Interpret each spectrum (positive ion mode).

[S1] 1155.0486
{"ions": {"81.0702": [13, "C6H9+"],"83.0859": [10, "C6H11+"],"85.1014": [8, "C6H13+"],"95.0857": [21, "C7H11+"],"97.1014": [10, "C7H13+"],"109.1013": [10, "C8H13+"],"111.1167": [7, "C8H15+"],"123.1169": [9, "C9H15+"],"137.1327": 4,"206.0956": 2,"243.2312": [4, "C15H31O2+"],"299.2586": [100, "C18H35O3+"],"327.2898": [87, "C20H39O3+"],"551.5045": 65,"621.7142": 2,"929.6357": 2,"941.6865": 2}}
ID: Ion formula probably C70H140NO10+. tR 438 s.

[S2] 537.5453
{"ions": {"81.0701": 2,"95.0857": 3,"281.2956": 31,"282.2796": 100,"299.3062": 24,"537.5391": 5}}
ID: Candidate ion formulas, none certain: C33H69N4O+ (score 0.23, explains 93%). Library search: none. tR 431 s.

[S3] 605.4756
{"ions": {"81.0703": [3, "C6H9+"],"83.0858": [2, "C6H11+"],"85.1014": [3, "C6H13+"],"95.0857": [5, "C7H11+"],"97.1014": [3, "C7H13+"],"109.1014": [3, "C8H13+"],"111.1170": [1, "C8H15+"],"123.1170": [3, "C9H15+"],"137.1326": 1,"243.2327": [2, "C15H31O2+"],"263.2348": 1,"299.2586": [28, "C18H35O3+"],"307.2248": [33, "C17H32NaO3+"],"321.2398": [2, "C18H34NaO3+"],"605.4760": [100, "C35H66NaO6+ precursor"]}}
ID: Ion formula probably C35H66NaO6+. tR 431 s.

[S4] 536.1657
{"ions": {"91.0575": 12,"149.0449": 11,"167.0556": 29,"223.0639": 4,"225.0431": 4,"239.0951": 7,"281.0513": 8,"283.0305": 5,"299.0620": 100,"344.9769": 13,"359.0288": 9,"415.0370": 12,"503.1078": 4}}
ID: Likely siloxane background ion. Estimated probability 0.95. tR 404 s.

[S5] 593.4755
{"ions": {"81.0703": [2, "C6H9+"],"83.0860": [1, "C6H11+"],"85.1013": [1, "C6H13+"],"95.0856": [2, "C7H11+"],"97.1014": [1, "C7H13+"],"109.1014": [1, "C8H13+"],"111.1171": [1, "C8H15+"],"123.1172": [1, "C9H15+"],"137.1324": [1, "C10H17+"],"243.2320": [1, "C15H31O2+"],"285.2428": [5, "C17H33O3+"],"295.2250": [10, "C16H32NaO3+"],"299.2585": [11, "C18H35O3+"],"309.2407": [4, "C17H34NaO3+"],"310.3092": 1,"321.2404": [1, "C18H34NaO3+"],"593.4760": [100, "C34H66NaO6+ precursor"]}}
ID: Ion formula probably C34H66NaO6+. Estimated probability 0.66. tR 423 s.

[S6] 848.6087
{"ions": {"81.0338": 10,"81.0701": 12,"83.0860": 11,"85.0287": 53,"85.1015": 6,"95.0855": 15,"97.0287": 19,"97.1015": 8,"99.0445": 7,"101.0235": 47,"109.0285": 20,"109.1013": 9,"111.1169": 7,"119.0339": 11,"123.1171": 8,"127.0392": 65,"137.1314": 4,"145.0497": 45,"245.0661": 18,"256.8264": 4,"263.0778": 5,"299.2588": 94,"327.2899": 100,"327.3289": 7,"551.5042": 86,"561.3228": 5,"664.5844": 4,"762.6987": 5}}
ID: Fragments with one fitting formula: 127.0392 C6H7O3+, 123.1171 C9H15+, 111.1169 C8H15+, 109.1013 C8H13+, 109.0285 C6H5O2+, 101.0235 C4H5O3+, 99.0445 C5H7O2+, 97.1015 C7H13+, 97.0287 C5H5O2+, 95.0855 C7H11+, 85.1015 C6H13+, 85.0287 C4H5O2+, 83.0860 C6H11+, 81.0701 C6H9+, 81.0338 C5H5O+. No formula scored well. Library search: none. tR 428 s.

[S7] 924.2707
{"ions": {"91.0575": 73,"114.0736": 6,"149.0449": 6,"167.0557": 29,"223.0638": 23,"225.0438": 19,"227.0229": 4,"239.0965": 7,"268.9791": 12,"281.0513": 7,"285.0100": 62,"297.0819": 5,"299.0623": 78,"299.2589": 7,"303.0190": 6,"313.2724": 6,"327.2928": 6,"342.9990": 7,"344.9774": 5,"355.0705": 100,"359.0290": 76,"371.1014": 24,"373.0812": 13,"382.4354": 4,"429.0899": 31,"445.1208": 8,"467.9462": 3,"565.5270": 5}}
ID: Likely siloxane background ion. Estimated probability 0.95. tR 427 s.

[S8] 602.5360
{"ions": {"81.0703": [15, "C6H9+"],"83.0858": [12, "C6H11+"],"85.1014": [6, "C6H13+"],"91.9043": 3,"95.0857": [20, "C7H11+"],"97.1015": [12, "C7H13+"],"109.1013": [14, "C8H13+"],"111.1170": [6, "C8H15+"],"117.0544": 3,"123.1172": [10, "C9H15+"],"125.1326": 2,"137.1326": [4, "C10H17+"],"151.1484": 3,"297.2417": 2,"299.2587": [43, "C18H35O3+"],"325.2746": 4,"327.2902": [15, "C20H39O3+"],"341.2693": 100,"369.3008": 31,"567.4990": [19, "C35H67O5+ (H2O + NH3 lost)"]}}
ID: C35H72NO6+; most likely C35H68O6 as [M+NH4]+. No structure assigned. Estimated probability 0.86. tR 438 s.

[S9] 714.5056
{"ions": {"81.0701": [14, "C6H9+"],"83.0861": 4,"85.1013": [5, "C6H13+"],"93.0014": 4,"95.0856": [17, "C7H11+"],"97.1013": [6, "C7H13+"],"109.1012": [14, "C8H13+"],"120.9663": 96,"137.1328": [5, "C10H17+"],"164.0085": [100, "C2H8NNaO4P+"],"178.0237": [5, "C3H10NNaO4P+"],"240.8506": 4,"302.2845": [4, "C21H36N+"],"399.8579": 4,"401.2059": [5, "C18H35NaO6P+"],"496.0904": 4,"537.4892": [25, "C34H65O4+"],"551.5044": [31, "C35H67O4+"],"559.4689": [25, "C34H64NaO4+"],"573.4869": [33, "C35H66NaO4+"],"590.8853": 4,"596.8182": 4,"637.5996": 5,"656.4193": 5,"657.4500": 23,"662.3975": 4,"671.4597": 31,"714.5040": [42, "C37H74NNaO8P+ precursor"]}}
ID: C37H74NNaO8P+; most likely C37H74NO8P as [M+Na]+. No structure assigned. Likely class: Glycerophospholipids. Estimated probability 0.94. tR 424 s.

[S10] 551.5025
{"ions": {"81.0702": [35, "C6H9+"],"83.0859": [27, "C6H11+"],"85.1016": [13, "C6H13+"],"95.0857": [52, "C7H11+"],"97.1014": [25, "C7H13+"],"109.1013": [46, "C8H13+"],"111.1173": [12, "C8H15+"],"123.1170": [19, "C9H15+"],"137.1328": [6, "C10H17+"],"148.0000": 5,"151.1489": [6, "C11H19+"],"240.9361": 6,"287.0032": 5,"314.2127": 5,"551.5043": [100, "C35H67O4+ precursor"]}}
ID: Ion formula probably C35H67O4+. tR 435 s.

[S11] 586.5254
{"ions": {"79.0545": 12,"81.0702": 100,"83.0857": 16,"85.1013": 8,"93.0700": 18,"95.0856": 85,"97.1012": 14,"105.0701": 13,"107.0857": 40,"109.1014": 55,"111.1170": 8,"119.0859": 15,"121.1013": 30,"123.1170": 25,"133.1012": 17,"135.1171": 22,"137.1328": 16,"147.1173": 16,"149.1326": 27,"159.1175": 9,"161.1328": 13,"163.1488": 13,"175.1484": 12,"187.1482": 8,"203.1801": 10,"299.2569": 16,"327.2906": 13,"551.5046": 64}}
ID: Fragments with one fitting formula: 163.1488 C12H19+, 161.1328 C12H17+, 159.1175 C12H15+, 149.1326 C11H17+, 147.1173 C11H15+, 137.1328 C10H17+, 135.1171 C10H15+, 133.1012 C10H13+, 123.1170 C9H15+, 121.1013 C9H13+, 119.0859 C9H11+, 111.1170 C8H15+, 109.1014 C8H13+, 107.0857 C8H11+, 105.0701 C8H9+, 97.1012 C7H13+, 95.0856 C7H11+, 93.0700 C7H9+, 85.1013 C6H13+, 83.0857 C6H11+, 81.0702 C6H9+, 79.0545 C6H7+. No formula scored well. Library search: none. tR 419 s.

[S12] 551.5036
{"ions": {"81.0701": [33, "C6H9+"],"83.0857": [22, "C6H11+"],"85.1014": [15, "C6H13+"],"91.9028": 1,"95.0857": [47, "C7H11+"],"97.1013": [19, "C7H13+"],"109.1013": [24, "C8H13+"],"111.1170": [9, "C8H15+"],"123.1170": [13, "C9H15+"],"125.1327": [4, "C9H17+"],"137.1325": [6, "C10H17+"],"151.1484": [4, "C11H19+"],"207.2113": 2,"413.3012": 2,"447.3507": 2,"551.5042": [100, "C35H67O4+ precursor"]}}
ID: Ion formula probably C35H67O4+. Likely class: Glycerolipids. Estimated probability 0.70. tR 415 s.

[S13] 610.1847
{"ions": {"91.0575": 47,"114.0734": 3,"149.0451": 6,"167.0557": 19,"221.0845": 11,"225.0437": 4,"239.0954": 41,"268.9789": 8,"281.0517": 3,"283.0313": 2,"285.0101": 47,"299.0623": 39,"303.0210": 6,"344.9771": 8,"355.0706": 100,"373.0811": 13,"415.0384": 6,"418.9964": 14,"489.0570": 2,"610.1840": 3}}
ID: Likely siloxane background ion. Estimated probability 0.95. tR 439 s.

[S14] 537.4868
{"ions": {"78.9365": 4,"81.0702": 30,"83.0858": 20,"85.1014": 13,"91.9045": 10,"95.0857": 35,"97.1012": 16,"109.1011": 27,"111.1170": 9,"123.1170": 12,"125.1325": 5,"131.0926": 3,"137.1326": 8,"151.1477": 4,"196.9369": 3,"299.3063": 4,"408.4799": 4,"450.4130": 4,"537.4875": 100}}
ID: Fragments with one fitting formula: 151.1477 C11H19+, 137.1326 C10H17+, 125.1325 C9H17+, 123.1170 C9H15+, 111.1170 C8H15+, 109.1011 C8H13+, 97.1012 C7H13+, 95.0857 C7H11+, 85.1014 C6H13+, 83.0858 C6H11+, 81.0702 C6H9+. Candidate ion formulas, none certain: C34H65O4+ (score 0.41, explains 74%). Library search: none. tR 395 s.

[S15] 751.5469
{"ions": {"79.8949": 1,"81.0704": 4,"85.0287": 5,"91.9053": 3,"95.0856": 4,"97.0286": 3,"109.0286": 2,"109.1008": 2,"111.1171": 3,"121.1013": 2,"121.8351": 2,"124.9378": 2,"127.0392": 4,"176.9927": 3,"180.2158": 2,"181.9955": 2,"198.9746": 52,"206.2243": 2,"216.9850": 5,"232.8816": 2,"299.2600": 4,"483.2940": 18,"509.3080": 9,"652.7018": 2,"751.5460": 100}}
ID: Fragments with one fitting formula: 127.0392 C6H7O3+, 111.1171 C8H15+, 97.0286 C5H5O2+, 95.0856 C7H11+, 85.0287 C4H5O2+, 81.0704 C6H9+. No formula scored well. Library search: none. tR 422 s.

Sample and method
Organism or sample type: Bacillus subtilis
MS platform: Q Exactive
Data set: Bacillus-Fungus interaction IV
Keywords: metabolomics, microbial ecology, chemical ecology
